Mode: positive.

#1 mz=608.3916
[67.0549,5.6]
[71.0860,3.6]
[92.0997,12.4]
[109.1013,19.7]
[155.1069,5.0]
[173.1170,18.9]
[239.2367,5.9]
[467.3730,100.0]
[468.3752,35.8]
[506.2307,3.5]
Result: Small ions: 109.1013 C8H13+, 67.0549 C5H7+. No confident formula. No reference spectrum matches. RT = 986 s

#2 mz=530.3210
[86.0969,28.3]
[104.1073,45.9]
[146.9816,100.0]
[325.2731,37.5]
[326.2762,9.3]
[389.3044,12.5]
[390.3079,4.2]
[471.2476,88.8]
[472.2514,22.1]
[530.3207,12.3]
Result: Small ions: 104.1073 C5H14NO+, 86.0969 C5H12N+. Often a marker: 104.1073 (choline), 86.0969 (leucine or isoleucine immonium); isomers are possible. No confident formula. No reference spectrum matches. RT = 987 s

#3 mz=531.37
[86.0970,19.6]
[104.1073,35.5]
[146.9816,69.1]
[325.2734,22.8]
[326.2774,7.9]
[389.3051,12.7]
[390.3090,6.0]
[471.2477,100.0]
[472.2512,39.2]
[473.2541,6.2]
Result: Small ions: 104.1073 C5H14NO+, 86.0970 C5H12N+. Often a marker: 104.1073 (choline); isomers are possible. No confident formula. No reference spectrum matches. RT = 988 s

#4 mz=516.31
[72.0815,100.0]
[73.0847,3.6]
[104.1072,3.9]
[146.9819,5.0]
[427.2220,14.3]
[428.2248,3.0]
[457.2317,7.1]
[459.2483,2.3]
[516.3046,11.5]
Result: Small ions: 72.0815 C4H10N+. No confident formula. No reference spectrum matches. RT = 989 s

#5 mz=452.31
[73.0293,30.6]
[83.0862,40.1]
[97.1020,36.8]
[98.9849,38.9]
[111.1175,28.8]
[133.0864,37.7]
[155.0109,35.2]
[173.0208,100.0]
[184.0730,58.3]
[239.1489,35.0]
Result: Small ions: 133.0864 C6H13O3+, 111.1175 C8H15+, 97.1020 C7H13+, 83.0862 C6H11+. Often a marker: 133.0864 (polyethylene glycol unit); isomers are possible. No confident formula. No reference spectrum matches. RT = 991 s

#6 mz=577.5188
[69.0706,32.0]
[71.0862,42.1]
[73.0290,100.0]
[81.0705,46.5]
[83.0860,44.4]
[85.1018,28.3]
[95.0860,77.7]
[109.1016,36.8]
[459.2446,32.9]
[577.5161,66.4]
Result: Small ions: 109.1016 C8H13+, 95.0860 C7H11+, 85.1018 C6H13+, 83.0860 C6H11+, 81.0705 C6H9+, 73.0290 C3H5O2+, 71.0862 C5H11+, 69.0706 C5H9+. No confident formula. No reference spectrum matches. RT = 993 s

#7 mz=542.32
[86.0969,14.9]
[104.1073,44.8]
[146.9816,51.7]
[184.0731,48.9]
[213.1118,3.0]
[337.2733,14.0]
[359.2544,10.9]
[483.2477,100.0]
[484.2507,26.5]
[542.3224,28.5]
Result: Small ions: 104.1073 C5H14NO+, 86.0969 C5H12N+. Often a marker: 104.1073 (choline); isomers are possible. No confident formula. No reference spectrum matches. RT = 993 s

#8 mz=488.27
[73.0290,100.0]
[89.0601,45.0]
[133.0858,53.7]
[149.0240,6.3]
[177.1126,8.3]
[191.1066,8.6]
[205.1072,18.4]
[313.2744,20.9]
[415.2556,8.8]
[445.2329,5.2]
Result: Small ions: 133.0858 C6H13O3+, 89.0601 C4H9O2+, 73.0290 C3H5O2+. Often a marker: 133.0858 (polyethylene glycol unit), 89.0601 (polyethylene glycol unit); isomers are possible. No confident formula. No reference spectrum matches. RT = 994 s

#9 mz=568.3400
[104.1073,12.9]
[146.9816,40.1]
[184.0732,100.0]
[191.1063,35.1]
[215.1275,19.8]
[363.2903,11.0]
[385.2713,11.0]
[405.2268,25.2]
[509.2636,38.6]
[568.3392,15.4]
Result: Small ions: 104.1073 C5H14NO+. No confident formula. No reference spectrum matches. RT = 995 s

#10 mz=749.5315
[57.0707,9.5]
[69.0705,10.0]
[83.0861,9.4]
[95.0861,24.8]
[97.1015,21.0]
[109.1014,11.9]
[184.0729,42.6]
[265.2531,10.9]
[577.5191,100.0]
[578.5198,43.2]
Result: Small ions: 109.1014 C8H13+, 97.1015 C7H13+, 95.0861 C7H11+, 83.0861 C6H11+, 69.0705 C5H9+. No confident formula. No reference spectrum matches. RT = 996 s

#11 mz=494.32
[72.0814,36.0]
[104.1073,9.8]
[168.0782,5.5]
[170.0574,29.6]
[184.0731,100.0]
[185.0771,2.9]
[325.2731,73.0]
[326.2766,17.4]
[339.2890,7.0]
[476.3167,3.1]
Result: Small ions: 104.1073 C5H14NO+, 72.0814 C4H10N+. No confident formula. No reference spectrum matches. RT = 997 s

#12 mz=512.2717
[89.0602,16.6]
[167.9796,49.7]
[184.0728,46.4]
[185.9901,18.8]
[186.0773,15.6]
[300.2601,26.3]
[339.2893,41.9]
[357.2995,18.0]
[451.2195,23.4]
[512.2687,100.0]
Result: Small ions: 89.0602 C4H9O2+. Often a marker: 89.0602 (polyethylene glycol unit); isomers are possible. No confident formula. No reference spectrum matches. RT = 998 s

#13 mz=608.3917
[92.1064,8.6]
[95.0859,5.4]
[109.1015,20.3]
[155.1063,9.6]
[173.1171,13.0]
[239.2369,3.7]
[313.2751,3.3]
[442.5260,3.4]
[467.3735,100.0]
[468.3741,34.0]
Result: Small ions: 109.1015 C8H13+, 95.0859 C7H11+. No confident formula. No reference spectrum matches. RT = 998 s

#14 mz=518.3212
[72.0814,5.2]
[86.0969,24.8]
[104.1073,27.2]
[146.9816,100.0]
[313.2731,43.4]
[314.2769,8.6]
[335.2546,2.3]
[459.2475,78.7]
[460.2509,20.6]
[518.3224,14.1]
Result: Small ions: 104.1073 C5H14NO+, 86.0969 C5H12N+, 72.0814 C4H10N+. Often a marker: 104.1073 (choline); isomers are possible. No confident formula. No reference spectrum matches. RT = 999 s

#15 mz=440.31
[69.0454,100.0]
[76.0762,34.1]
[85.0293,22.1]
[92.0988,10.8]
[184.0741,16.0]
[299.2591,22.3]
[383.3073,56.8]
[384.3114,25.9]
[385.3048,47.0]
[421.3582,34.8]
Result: Small ions: 76.0762 C3H10NO+, 69.0454 C3H5N2+. No confident formula. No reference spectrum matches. RT = 1002 s

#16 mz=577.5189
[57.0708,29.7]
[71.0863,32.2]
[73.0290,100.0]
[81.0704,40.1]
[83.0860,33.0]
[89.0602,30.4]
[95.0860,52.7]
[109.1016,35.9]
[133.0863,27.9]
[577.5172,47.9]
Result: Small ions: 133.0863 C6H13O3+, 109.1016 C8H13+, 95.0860 C7H11+, 89.0602 C4H9O2+, 83.0860 C6H11+, 81.0704 C6H9+, 73.0290 C3H5O2+. Often a marker: 133.0863 (polyethylene glycol unit), 89.0602 (polyethylene glycol unit); isomers are possible. No confident formula. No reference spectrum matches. RT = 1005 s

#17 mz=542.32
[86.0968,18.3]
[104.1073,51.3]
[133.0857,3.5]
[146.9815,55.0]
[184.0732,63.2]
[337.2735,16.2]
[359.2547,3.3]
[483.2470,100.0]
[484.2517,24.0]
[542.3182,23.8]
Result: Small ions: 104.1073 C5H14NO+, 86.0968 C5H12N+. Often a marker: 104.1073 (choline); isomers are possible. No confident formula. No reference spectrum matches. RT = 1006 s

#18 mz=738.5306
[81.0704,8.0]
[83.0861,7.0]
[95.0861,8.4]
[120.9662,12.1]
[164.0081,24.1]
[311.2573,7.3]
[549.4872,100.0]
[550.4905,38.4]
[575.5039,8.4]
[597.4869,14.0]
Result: Small ions: 95.0861 C7H11+, 83.0861 C6H11+, 81.0704 C6H9+. No confident formula. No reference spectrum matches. RT = 1008 s

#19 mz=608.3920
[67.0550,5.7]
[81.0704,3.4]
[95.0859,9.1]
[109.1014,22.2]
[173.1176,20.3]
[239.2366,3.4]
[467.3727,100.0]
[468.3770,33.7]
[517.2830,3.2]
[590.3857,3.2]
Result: Small ions: 173.1176 C9H17O3+, 109.1014 C8H13+, 95.0859 C7H11+, 67.0550 C5H7+. No confident formula. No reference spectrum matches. RT = 1010 s

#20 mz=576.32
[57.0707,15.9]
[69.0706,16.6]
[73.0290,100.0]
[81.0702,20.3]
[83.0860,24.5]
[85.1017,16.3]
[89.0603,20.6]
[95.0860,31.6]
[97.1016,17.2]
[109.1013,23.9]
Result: Small ions: 109.1013 C8H13+, 97.1016 C7H13+, 95.0860 C7H11+, 89.0603 C4H9O2+, 85.1017 C6H13+, 83.0860 C6H11+, 81.0702 C6H9+, 73.0290 C3H5O2+, 69.0706 C5H9+. Often a marker: 89.0603 (polyethylene glycol unit); isomers are possible. No confident formula. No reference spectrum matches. RT = 1010 s

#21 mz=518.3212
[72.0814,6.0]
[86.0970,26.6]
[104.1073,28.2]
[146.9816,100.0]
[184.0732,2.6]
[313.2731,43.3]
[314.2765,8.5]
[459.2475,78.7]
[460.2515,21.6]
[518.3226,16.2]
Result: Small ions: 104.1073 C5H14NO+, 86.0970 C5H12N+, 72.0814 C4H10N+. Often a marker: 104.1073 (choline); isomers are possible. No confident formula. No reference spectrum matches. RT = 1011 s

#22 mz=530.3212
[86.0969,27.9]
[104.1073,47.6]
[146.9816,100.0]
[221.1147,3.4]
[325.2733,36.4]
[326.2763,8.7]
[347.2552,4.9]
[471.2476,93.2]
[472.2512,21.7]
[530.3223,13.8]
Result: Small ions: 104.1073 C5H14NO+, 86.0969 C5H12N+. Often a marker: 104.1073 (choline); isomers are possible. No confident formula. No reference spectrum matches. RT = 1011 s

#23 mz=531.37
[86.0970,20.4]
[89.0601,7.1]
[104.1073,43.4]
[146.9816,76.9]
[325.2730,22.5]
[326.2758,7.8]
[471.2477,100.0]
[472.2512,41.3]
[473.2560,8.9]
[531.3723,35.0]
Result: Small ions: 104.1073 C5H14NO+, 89.0601 C4H9O2+, 86.0970 C5H12N+. Often a marker: 104.1073 (choline); isomers are possible. No confident formula. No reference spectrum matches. RT = 1014 s

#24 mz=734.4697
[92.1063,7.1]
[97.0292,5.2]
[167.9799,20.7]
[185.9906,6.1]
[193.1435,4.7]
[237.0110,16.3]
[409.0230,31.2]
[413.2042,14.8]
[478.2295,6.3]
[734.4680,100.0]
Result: Small ions: 97.0292 C5H5O2+. No confident formula. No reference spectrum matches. RT = 1014 s

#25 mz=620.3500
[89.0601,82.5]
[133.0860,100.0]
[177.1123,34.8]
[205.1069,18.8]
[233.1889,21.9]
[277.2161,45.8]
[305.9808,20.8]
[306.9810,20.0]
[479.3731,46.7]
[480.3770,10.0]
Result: Small ions: 133.0860 C6H13O3+, 89.0601 C4H9O2+. Often a marker: 133.0860 (polyethylene glycol unit), 89.0601 (polyethylene glycol unit); isomers are possible. No confident formula. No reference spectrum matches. RT = 1017 s

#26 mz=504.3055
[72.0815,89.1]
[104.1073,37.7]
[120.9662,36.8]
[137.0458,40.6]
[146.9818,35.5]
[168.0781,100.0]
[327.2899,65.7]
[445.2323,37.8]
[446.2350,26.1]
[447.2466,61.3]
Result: Small ions: 137.0458 C5H5N4O+, 104.1073 C5H14NO+, 72.0815 C4H10N+. Often a marker: 104.1073 (choline); isomers are possible. No confident formula. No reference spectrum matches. RT = 1018 s

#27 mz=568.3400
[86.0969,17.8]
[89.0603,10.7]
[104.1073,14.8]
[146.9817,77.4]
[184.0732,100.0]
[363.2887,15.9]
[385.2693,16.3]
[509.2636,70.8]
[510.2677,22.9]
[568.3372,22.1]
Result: Small ions: 104.1073 C5H14NO+, 89.0603 C4H9O2+, 86.0969 C5H12N+. No confident formula. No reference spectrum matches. RT = 1020 s

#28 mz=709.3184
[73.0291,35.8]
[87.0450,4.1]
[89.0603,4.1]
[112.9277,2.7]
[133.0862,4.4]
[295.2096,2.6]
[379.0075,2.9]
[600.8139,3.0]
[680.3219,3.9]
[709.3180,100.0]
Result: Small ions: 133.0862 C6H13O3+, 89.0603 C4H9O2+, 73.0291 C3H5O2+. No confident formula. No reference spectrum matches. RT = 1020 s

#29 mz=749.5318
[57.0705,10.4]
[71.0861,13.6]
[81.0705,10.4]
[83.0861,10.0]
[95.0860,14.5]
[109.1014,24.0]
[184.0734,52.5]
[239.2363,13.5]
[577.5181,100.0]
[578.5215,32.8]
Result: Small ions: 109.1014 C8H13+, 95.0860 C7H11+, 83.0861 C6H11+, 81.0705 C6H9+, 71.0861 C5H11+, 57.0705 C4H9+. No confident formula. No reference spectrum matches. RT = 1020 s

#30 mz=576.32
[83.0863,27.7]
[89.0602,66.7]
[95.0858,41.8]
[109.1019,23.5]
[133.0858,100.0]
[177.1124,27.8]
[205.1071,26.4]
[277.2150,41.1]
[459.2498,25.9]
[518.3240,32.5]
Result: Small ions: 133.0858 C6H13O3+, 109.1019 C8H13+, 95.0858 C7H11+, 89.0602 C4H9O2+. Often a marker: 133.0858 (polyethylene glycol unit), 89.0602 (polyethylene glycol unit); isomers are possible. No confident formula. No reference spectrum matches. RT = 1023 s

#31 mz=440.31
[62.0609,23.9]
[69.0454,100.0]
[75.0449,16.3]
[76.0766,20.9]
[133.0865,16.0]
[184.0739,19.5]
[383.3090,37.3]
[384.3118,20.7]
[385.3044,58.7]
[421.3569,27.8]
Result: Small ions: 133.0865 C6H13O3+, 69.0454 C3H5N2+. Often a marker: 133.0865 (polyethylene glycol unit); isomers are possible. No confident formula. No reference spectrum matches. RT = 1026 s

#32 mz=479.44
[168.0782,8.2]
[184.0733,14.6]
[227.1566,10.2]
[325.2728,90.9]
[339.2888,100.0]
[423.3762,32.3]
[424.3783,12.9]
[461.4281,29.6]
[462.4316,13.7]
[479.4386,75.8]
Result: No confident formula. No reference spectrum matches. RT = 1026 s

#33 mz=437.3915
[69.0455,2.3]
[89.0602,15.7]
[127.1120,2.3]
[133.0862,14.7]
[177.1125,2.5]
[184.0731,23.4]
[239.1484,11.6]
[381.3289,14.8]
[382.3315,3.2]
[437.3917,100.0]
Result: Small ions: 133.0862 C6H13O3+, 127.1120 C8H15O+, 89.0602 C4H9O2+. Often a marker: 133.0862 (polyethylene glycol unit), 89.0602 (polyethylene glycol unit); isomers are possible. No confident formula. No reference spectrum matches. RT = 1027 s

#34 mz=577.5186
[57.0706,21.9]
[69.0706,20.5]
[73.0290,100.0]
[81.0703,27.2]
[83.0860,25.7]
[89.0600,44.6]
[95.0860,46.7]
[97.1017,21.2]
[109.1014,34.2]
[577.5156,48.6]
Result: Small ions: 109.1014 C8H13+, 97.1017 C7H13+, 95.0860 C7H11+, 89.0600 C4H9O2+, 83.0860 C6H11+, 81.0703 C6H9+, 73.0290 C3H5O2+, 69.0706 C5H9+. Often a marker: 89.0600 (polyethylene glycol unit); isomers are possible. No confident formula. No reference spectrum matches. RT = 1030 s

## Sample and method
Organism or sample type: Theonella swinhoei
Mass spectrometer: Q Exactive
Preparation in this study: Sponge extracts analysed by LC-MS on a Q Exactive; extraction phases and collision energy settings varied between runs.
Sample metadata: material: sponge tissue
Title: Theonella swinhoei (white chemotype)
